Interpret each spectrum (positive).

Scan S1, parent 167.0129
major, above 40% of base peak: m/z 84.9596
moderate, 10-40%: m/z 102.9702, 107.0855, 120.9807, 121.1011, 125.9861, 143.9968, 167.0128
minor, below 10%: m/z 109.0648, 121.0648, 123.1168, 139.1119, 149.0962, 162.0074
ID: Reads as inorganic or metal-containing ion. Confidence 0.80. Eluted at 486 s.

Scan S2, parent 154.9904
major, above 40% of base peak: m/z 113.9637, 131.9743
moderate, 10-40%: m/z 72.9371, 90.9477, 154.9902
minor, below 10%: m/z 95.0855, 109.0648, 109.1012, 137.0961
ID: Probably not a sample metabolite as such: iron adduct ion, FeC4H7N2O+. Confidence 0.92. Eluted at 487 s.

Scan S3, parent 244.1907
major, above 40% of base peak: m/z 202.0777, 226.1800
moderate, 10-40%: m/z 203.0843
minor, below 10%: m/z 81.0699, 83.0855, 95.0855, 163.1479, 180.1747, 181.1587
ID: Ion C13H26NO3+, likely [M+H]+ of C13H25NO3; structure open. Some main peaks are unassigned, so the spectrum may be mixed. Eluted at 489 s.

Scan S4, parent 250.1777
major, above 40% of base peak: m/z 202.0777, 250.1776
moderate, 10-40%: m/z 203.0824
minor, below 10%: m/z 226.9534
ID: Composition C13H25NNaO2+; not identified further. Another ion of the same compound would help confirm this. Eluted at 491 s.

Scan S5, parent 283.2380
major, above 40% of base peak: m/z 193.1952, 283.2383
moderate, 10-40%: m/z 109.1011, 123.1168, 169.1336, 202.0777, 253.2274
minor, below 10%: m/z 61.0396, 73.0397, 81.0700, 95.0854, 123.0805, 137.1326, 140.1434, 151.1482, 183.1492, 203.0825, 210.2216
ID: Mass differences fit CH2O to 253.2274. Small ions: 169.1336 C9H17N2O+, 151.1482 C11H19+, 140.1434 C9H18N+, 137.1326 C10H17+, 123.1168 C9H15+, 109.1011 C8H13+, 95.0854 C7H11+, 81.0700 C6H9+, 73.0397 C2H5N2O+. Eluted at 492 s.

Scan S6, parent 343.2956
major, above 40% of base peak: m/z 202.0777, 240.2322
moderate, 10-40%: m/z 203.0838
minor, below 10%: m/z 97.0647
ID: Tentative composition C19H39N2O3+. Some main peaks are unassigned, so the spectrum may be mixed. Eluted at 493 s.

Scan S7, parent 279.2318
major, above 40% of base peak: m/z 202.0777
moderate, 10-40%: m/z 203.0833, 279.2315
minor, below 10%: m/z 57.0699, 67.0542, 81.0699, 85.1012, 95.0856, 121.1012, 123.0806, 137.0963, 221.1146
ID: Composition C18H31O2+; not identified further. Eluted at 495 s.

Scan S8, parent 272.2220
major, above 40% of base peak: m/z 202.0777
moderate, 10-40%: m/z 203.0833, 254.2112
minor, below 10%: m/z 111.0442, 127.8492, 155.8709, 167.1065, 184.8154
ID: Tentative composition C15H30NO3+. Some main peaks are unassigned, so the spectrum may be mixed. Eluted at 495 s.

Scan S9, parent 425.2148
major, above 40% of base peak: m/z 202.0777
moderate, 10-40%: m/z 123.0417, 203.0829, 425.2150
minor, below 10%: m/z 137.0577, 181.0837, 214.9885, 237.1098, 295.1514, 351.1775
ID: Tentative composition C20H34NaO8+. The call may need more than this one scan. Confidence 0.62. Eluted at 497 s.
Fragment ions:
  123.0417: C5H8NaO2+
  137.0577: C6H10NaO2+
  181.0837: C8H14NaO3+
  237.1098: C11H18NaO4+
  295.1514: C14H24NaO5+
  351.1775: C17H28NaO6+
  425.2150: C20H34NaO8+ precursor

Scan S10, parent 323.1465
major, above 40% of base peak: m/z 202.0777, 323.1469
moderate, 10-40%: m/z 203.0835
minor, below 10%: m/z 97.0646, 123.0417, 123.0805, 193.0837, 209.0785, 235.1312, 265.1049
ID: Tentative composition C15H24NaO6+. Eluted at 498 s.

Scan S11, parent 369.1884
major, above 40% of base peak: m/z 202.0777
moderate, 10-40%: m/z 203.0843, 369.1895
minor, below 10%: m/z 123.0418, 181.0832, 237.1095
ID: Tentative composition C17H30NaO7+. Eluted at 499 s.

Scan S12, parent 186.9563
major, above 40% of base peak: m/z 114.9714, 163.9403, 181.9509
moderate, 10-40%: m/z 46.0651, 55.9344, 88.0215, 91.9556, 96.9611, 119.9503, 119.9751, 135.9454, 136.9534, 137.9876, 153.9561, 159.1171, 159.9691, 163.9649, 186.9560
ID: Reads as inorganic or metal-containing ion. Confidence 0.80. Eluted at 500 s.

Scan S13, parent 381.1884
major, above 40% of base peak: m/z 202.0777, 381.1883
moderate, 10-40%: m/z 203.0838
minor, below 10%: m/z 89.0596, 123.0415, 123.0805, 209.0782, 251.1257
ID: Ion C18H30NaO7+, likely [M+Na]+ of C18H30O7; structure open. Eluted at 501 s.

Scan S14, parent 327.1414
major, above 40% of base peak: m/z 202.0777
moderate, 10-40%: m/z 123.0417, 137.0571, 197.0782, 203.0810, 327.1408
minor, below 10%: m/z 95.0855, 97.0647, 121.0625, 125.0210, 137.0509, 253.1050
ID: Tentative composition C14H24NaO7+. Some main peaks are unassigned, so the spectrum may be mixed. Eluted at 501 s.

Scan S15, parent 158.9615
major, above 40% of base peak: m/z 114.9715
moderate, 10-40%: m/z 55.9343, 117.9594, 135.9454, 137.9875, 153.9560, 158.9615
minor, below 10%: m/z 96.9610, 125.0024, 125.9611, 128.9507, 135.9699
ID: Reads as inorganic or metal-containing ion. Confidence 0.80. Eluted at 506 s.

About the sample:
Mass spectrometer: Orbitrap Exploris 480
Run type: blank
Method: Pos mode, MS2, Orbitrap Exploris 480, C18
Title: DOM Interlab Ring Trial LCMS - Lab 26
